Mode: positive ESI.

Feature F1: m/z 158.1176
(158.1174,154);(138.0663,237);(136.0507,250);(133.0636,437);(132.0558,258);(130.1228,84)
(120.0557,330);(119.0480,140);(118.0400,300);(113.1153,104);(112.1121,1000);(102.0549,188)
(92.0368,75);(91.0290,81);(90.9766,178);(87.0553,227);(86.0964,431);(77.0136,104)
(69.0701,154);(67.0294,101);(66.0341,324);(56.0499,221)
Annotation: Likely formula C8H15NO2 ([M+H]+, ion C8H16NO2+). Much of the strong signal is not assigned to this ion. Eluted at 7.3 min.

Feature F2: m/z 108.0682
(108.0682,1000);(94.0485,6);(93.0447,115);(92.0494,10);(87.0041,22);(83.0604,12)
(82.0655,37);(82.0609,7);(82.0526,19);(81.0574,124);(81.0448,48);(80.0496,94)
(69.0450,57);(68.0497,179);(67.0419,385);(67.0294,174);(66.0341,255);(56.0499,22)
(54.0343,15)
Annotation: Precursor loses HCN to 81.0574. Fragments with one fitting formula: 93.0447 C5H5N2+, 81.0448 C4H5N2+, 80.0496 C5H6N+, 69.0450 C3H5N2+, 68.0497 C4H6N+, 67.0294 C3H3N2+, 66.0341 C4H4N+. Eluted at 7.2 min.

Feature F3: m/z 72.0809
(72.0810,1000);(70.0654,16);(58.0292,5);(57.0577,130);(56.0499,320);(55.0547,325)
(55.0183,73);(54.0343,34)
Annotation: Likely formula C4H9N ([M+H]+, ion C4H10N+). (p = 0.91). Eluted at 7.3 min.
Structure candidates for C4H9N [M+H]+, most likely first: Pyrrolidine, C1CCNC1 (26%); 3-Buten-1-amine, C=CCCN (8%); cyclopropyl(methanidyl)azanium, [CH2-][NH2+]C1CC1 (3%); none of these (63%)
Peak formulas, by exact mass: m/z 55.0547 C4H7+; m/z 56.0499 C3H6N+; m/z 72.0810 C4H10N+ (precursor)

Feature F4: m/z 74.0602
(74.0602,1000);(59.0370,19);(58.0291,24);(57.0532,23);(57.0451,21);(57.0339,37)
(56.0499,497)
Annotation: Likely formula C3H7NO ([M+H]+, ion C3H8NO+). (p = 0.96). Eluted at 7.2 min.
Structure candidates for C3H7NO [M+H]+, most likely first: Aminoacetone, CC(=O)CN (42%); Acetone oxime, CC(C)=NO (6%); N-Methylacetamide, CNC(C)=O (3%); 3-Aminopropanal, NCCC=O (3%); none of these (46%)
Peak formulas, by exact mass: m/z 56.0499 C3H6N+; m/z 57.0339 C3H5O+; m/z 58.0291 C2H4NO+; m/z 74.0602 C3H8NO+ (precursor)

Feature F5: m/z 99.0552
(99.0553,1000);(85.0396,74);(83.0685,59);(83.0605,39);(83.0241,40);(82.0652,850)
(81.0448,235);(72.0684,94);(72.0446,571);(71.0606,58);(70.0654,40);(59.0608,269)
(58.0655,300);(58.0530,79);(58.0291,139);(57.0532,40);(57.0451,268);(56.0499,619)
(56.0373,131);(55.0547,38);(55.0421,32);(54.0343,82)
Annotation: Likely formula C4H6N2O ([M+H]+, ion C4H7N2O+). (p = 0.90). Eluted at 7.3 min.
Peak formulas, by exact mass: m/z 54.0343 C3H4N+; m/z 56.0499 C3H6N+; m/z 57.0451 C2H5N2+; m/z 58.0291 C2H4NO+; m/z 71.0606 C3H7N2+; m/z 72.0446 C3H6NO+; m/z 81.0448 C4H5N2+; m/z 83.0241 C3H3N2O+; m/z 85.0396 C3H5N2O+; m/z 99.0553 C4H7N2O+ (precursor)

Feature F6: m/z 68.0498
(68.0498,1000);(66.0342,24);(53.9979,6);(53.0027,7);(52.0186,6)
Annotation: Likely formula C4H5N ([M+H]+, ion C4H6N+). Eluted at 7.2 min.

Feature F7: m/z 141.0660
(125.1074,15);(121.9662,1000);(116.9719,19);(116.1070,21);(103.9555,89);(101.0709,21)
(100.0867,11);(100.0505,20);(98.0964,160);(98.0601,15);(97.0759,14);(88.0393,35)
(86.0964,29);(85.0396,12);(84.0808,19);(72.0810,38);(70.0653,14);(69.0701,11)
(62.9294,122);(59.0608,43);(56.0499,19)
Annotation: Ion formula probably C6H9N2O2+. A better scan would help confirm this. Much of the strong signal is not assigned to this ion. Eluted at 7.4 min.

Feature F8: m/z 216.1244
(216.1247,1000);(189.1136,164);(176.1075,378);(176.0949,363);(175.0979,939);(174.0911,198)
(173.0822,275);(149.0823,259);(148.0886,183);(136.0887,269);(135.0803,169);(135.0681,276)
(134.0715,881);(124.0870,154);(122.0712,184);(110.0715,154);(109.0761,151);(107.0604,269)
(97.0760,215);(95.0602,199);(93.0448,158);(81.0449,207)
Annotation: Ion formula probably C11H14N5+. The call may need more than this one scan. (p = 0.68). Eluted at 7.3 min.
Peak formulas, by exact mass: m/z 81.0449 C4H5N2+; m/z 93.0448 C5H5N2+; m/z 95.0602 C5H7N2+; m/z 97.0760 C5H9N2+; m/z 107.0604 C6H7N2+; m/z 109.0761 C6H9N2+; m/z 110.0715 C5H8N3+; m/z 122.0712 C6H8N3+; m/z 124.0870 C6H10N3+; m/z 134.0715 C7H8N3+; m/z 149.0823 C7H9N4+; m/z 173.0822 C9H9N4+; m/z 174.0911 C9H10N4+•; m/z 175.0979 C9H11N4+; m/z 189.1136 C10H13N4+; m/z 216.1247 C11H14N5+ (precursor)

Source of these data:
Organism: Mus musculus
Instrument: Q-Exactive
Preparation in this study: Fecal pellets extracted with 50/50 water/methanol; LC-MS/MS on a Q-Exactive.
This injection: genotype: LDLR knockout; dose: 8 weeks; setting: In chamber; extract: 50/50 water/methanol; time: collection 11; latitude and longitude as deposited: 32.84 N, 117.26 W; medium: high-fat diet; treatment: intermittent hypoxia (IHH); cage: 2; material: feces
Data set: Mouse Fecal Metabolites
Repository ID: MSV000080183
